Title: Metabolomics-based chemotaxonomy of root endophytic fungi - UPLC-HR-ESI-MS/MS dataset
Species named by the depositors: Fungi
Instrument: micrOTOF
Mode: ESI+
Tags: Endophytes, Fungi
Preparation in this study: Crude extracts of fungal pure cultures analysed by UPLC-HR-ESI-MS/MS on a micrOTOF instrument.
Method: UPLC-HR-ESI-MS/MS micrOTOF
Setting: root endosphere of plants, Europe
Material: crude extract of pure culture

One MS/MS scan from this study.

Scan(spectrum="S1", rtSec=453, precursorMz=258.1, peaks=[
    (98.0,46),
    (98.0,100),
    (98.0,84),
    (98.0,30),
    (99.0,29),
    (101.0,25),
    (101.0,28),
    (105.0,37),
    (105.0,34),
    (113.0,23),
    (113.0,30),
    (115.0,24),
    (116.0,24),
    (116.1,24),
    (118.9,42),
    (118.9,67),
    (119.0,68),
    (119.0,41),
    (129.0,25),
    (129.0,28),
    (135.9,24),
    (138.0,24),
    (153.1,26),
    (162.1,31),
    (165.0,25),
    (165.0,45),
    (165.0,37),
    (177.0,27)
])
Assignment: Likely inorganic or metal-containing ion.
